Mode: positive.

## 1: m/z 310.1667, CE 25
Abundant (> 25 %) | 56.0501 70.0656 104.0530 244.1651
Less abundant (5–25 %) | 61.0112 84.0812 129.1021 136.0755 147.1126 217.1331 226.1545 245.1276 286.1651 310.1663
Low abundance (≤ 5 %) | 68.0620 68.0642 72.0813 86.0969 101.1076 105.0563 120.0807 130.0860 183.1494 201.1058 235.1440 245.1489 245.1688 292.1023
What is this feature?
Fragments with one fitting formula: 136.0755 C8H10NO+, 129.1021 C6H13N2O+, 84.0812 C5H10N+.

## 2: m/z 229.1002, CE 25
Abundant (> 25 %) | 181.0968 [C9H13N2O2+ (loss of CH4S)]
Less abundant (5–25 %) | 70.0656 [C4H8N+] 125.0709 [C6H9N2O+] 229.0998 [C10H17N2O2S+ precursor]
Low abundance (≤ 5 %) | 153.1020
Annotation?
[M+H]+ of C10H16N2O2S; a weak lead is cyclo(methionylpropyl), CSCCC1NC(=O)C2CCCN2C1=O or something close to it. Estimated probability 0.59.
Candidates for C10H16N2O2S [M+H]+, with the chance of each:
cyclo(methionylpropyl), CSCCC1NC(=O)C2CCCN2C1=O, p=59%
other, p=41%

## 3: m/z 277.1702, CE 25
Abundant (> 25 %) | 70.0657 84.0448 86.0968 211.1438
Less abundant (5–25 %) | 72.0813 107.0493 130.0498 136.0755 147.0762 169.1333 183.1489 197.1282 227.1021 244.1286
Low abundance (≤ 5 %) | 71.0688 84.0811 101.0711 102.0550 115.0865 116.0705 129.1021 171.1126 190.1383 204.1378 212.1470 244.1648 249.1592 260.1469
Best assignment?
Fragments with one fitting formula: 169.1333 C9H17N2O+, 86.0968 C5H12N+, 84.0448 C4H6NO+. Often a marker: 86.0968 (leucine or isoleucine immonium), 84.0448 (glutamate or glutamine fragment); isomers are possible.

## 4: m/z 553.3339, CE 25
Abundant (> 25 %) | 70.0656 [C4H8N+] 244.1287 [C10H18N3O4+] 553.3335 [C26H45N6O7+ precursor]
Less abundant (5–25 %) | 72.0813 [C4H10N+] 147.0762 [C5H11N2O3+] 183.1489 [C10H19N2O+] 211.1438 [C11H19N2O2+]
Low abundance (≤ 5 %) | 86.0968 [C5H12N+] 96.8861 98.0600 126.0548 130.0498 169.1333 197.1280 227.1022 [C10H15N2O4+] 241.1546 244.1024 292.2009 310.2115 343.1966 [C15H27N4O5+] 407.2646 440.2500
Annotation?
[M+H]+ of C26H44N6O7; a weak lead is CC(C)CC(N)C(=O)N1CCCC1C(=O)NC(C(=O)N1CCCC1C(=O)NC(CCC(N)=O)C(=O)O)C(C)C or something close to it. Estimated probability 0.55.
Candidates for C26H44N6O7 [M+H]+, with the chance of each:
CC(C)CC(N)C(=O)N1CCCC1C(=O)NC(C(=O)N1CCCC1C(=O)NC(CCC(N)=O)C(=O)O)C(C)C, p=55%
other, p=45%

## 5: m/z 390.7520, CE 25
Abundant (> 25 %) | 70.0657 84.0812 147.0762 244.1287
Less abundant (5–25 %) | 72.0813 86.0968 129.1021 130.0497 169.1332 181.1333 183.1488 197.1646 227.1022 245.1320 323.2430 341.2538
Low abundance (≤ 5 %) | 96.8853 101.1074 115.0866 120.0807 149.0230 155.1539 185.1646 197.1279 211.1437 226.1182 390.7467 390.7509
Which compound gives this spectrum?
Fragments with one fitting formula: 169.1332 C9H17N2O+, 147.0762 C5H11N2O3+, 130.0497 C5H8NO3+, 129.1021 C6H13N2O+, 86.0968 C5H12N+, 84.0812 C5H10N+. Often a marker: 84.0812 (lysine or pipecolate immonium); isomers are possible.

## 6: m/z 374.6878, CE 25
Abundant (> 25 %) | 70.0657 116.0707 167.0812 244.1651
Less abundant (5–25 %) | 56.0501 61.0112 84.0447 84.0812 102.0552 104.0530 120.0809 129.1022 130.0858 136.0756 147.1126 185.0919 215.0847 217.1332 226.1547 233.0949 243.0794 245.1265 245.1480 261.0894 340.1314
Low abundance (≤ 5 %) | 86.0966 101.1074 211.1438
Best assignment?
Fragments with one fitting formula: 167.0812 C8H11N2O2+, 147.1126 C6H15N2O2+, 136.0756 C8H10NO+, 130.0858 C6H12NO2+, 129.1022 C6H13N2O+, 120.0809 C8H10N+, 116.0707 C5H10NO2+, 102.0552 C4H8NO2+, 84.0812 C5H10N+, 84.0447 C4H6NO+. Often a marker: 120.0809 (phenylalanine immonium), 84.0812 (lysine or pipecolate immonium); isomers are possible.

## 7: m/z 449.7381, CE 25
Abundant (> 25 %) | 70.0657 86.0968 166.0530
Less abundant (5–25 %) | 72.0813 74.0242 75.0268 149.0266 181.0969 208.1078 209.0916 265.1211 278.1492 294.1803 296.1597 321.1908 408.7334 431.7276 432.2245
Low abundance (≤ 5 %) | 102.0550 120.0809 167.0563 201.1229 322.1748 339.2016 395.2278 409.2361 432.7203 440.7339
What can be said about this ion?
Precursor loses H2O to 431.7276. Fragments with one fitting formula: 86.0968 C5H12N+. Often a marker: 86.0968 (leucine or isoleucine immonium); isomers are possible.

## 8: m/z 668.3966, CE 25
Abundant (> 25 %) | 70.0657 [C4H8N+] 668.3959 [C31H54N7O9+ precursor]
Less abundant (5–25 %) | 86.0968 [C5H12N+] 126.0549 [C6H8NO2+] 183.1489 [C10H19N2O+] 211.1438 [C11H19N2O2+] 248.1236 [C9H18N3O5+] 308.1962 [C16H26N3O3+] 458.2601 [C20H36N5O7+] 555.3124 [C25H43N6O8+]
Low abundance (≤ 5 %) | 98.0603 [C5H8NO+] 147.0761 [C5H11N2O3+] 167.1181 [C9H15N2O+] 195.1125 [C10H15N2O2+] 230.1131 [C9H16N3O4+] 231.0976 294.1813 [C15H24N3O3+] 312.1914 [C15H26N3O4+] 343.1974 391.2335 409.2437 421.2799 427.2539 440.2496 [C20H34N5O6+] 522.3282 [C26H44N5O6+] 537.3044 640.3914 650.3853 [C31H52N7O8+ (loss of H2O)]
Annotation?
[M+H]+ of C31H53N7O9; a weak lead is CCC(C)C(N)C(=O)N1CCCC1C(=O)N1CCCC1C(=O)NC(CC(C)C)C(=O)NC(C(=O)NC(CCC(N)=O)C(=O)O)C(C)O or something close to it. Class: Polypeptides. Estimated probability 0.52.
Candidates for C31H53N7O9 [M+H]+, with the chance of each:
CCC(C)C(N)C(=O)N1CCCC1C(=O)N1CCCC1C(=O)NC(CC(C)C)C(=O)NC(C(=O)NC(CCC(N)=O)C(=O)O)C(C)O, p=20%
other, p=80%

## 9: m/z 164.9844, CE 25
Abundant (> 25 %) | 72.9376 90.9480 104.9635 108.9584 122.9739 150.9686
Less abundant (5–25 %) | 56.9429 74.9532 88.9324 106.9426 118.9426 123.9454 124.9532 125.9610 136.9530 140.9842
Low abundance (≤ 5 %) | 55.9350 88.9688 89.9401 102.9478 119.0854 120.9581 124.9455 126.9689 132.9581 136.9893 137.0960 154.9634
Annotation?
Reads as iron adduct ion (FeC3H9O4+). Estimated probability 0.97.

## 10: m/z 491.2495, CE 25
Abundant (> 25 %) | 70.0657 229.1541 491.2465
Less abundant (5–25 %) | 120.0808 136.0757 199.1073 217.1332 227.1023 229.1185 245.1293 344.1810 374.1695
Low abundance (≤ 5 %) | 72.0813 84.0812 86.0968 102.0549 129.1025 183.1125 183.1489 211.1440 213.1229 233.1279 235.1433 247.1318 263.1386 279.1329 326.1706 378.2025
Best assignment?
Fragments with one fitting formula: 136.0757 C8H10NO+, 120.0808 C8H10N+, 86.0968 C5H12N+. Often a marker: 120.0808 (phenylalanine immonium); isomers are possible.

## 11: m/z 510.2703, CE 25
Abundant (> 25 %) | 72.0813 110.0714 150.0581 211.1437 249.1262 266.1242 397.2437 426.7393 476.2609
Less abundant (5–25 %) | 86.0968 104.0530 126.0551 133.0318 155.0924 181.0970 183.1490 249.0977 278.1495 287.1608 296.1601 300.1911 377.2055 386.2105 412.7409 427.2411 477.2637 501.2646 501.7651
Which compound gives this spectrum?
Fragments with one fitting formula: 155.0924 C6H11N4O+, 126.0551 C6H8NO2+, 110.0714 C5H8N3+, 86.0968 C5H12N+. Often a marker: 110.0714 (histidine immonium), 86.0968 (leucine or isoleucine immonium); isomers are possible.

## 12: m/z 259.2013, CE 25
Abundant (> 25 %) | 115.0866 [C5H11N2O+]
Less abundant (5–25 %) | 57.0705 [C4H9+] 70.0656 [C4H8N+] 116.0706 [C5H10NO2+] 133.0970 [C5H13N2O2+] 223.1800 [C13H23N2O+ (loss of 2 H2O)] 241.1905 [C13H25N2O2+ (loss of H2O)] 242.1744 [C13H24NO3+ (loss of NH3)] 259.2010 [C13H27N2O3+ precursor]
Low abundance (≤ 5 %) | 71.0497 84.0448 86.0968 97.0761 98.0603 109.1013 120.0806 125.0708 127.1116 [C8H15O+] 195.1854 196.1691 231.1128
Annotation?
Likely 5-amino-2-(octanoylamino)pentanoic acid, CCCCCCCC(=O)NC(CCCN)C(=O)O or a close isomer (C13H26N2O3, [M+H]+). Class: Carboxylic acids and derivatives. Estimated probability 0.89.
Candidates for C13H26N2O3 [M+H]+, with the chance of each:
5-amino-2-(octanoylamino)pentanoic acid, CCCCCCCC(=O)NC(CCCN)C(=O)O, p=47%
other, p=53%

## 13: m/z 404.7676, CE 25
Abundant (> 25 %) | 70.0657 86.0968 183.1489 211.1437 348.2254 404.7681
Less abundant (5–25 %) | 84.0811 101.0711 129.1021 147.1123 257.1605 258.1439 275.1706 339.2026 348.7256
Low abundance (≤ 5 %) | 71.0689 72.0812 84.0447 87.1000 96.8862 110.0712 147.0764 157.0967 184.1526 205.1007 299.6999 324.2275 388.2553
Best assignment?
Fragments with one fitting formula: 147.1123 C6H15N2O2+, 129.1021 C6H13N2O+, 101.0711 C4H9N2O+, 86.0968 C5H12N+, 84.0811 C5H10N+. Often a marker: 86.0968 (leucine or isoleucine immonium); isomers are possible.

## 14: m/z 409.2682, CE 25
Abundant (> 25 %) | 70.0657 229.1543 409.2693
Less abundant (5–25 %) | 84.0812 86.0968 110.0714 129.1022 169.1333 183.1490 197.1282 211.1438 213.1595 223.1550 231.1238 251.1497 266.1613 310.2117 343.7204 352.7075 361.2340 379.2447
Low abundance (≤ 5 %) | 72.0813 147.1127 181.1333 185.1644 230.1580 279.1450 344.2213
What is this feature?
Fragments with one fitting formula: 169.1333 C9H17N2O+, 129.1022 C6H13N2O+, 110.0714 C5H8N3+, 86.0968 C5H12N+, 84.0812 C5H10N+. Often a marker: 86.0968 (leucine or isoleucine immonium), 84.0812 (lysine or pipecolate immonium); isomers are possible.

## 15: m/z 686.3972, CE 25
Abundant (> 25 %) | 686.3970 [C33H52N9O7+ precursor]
Less abundant (5–25 %) | 70.0656 [C4H8N+] 112.0870 [C5H10N3+] 169.1081 [C7H13N4O+] 197.1030 [C8H13N4O2+] 229.1542 [C11H21N2O3+]
Low abundance (≤ 5 %) | 127.0864 [C6H11N2O+] 140.0816 [C6H10N3O+] 154.0970 [C7H12N3O+] 155.0812 [C7H11N2O2+] 157.1082 [C6H13N4O+] 186.1349 [C7H16N5O+] 214.1297 [C8H16N5O2+] 217.1333 [C13H17N2O+] 245.1282 [C14H17N2O2+] 263.1385 [C14H19N2O3+] 274.1547 [C15H20N3O2+] 294.1555 302.1496 [C16H20N3O3+] 360.1911 [C19H26N3O4+] 413.2287 430.2552 441.2242 [C22H29N6O4+] 459.2360 476.2620 [C22H34N7O5+] 556.2866 [C27H38N7O6+] 573.3132 [C27H41N8O6+] 669.3702 [C33H49N8O7+ (loss of NH3)]
What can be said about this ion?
[M+H]+ of C33H51N9O7; a weak lead is CCC(C)C(NC(=O)C1CCCN1C(=O)C(Cc1ccccc1)NC(=O)C1CCCN1C(=O)CNC(=O)C(N)CCCNC(=N)N)C(=O)O or something close to it. Estimated probability 0.69.
Candidates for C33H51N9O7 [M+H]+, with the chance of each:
CCC(C)C(NC(=O)C1CCCN1C(=O)C(Cc1ccccc1)NC(=O)C1CCCN1C(=O)CNC(=O)C(N)CCCNC(=N)N)C(=O)O, p=69%
other, p=31%
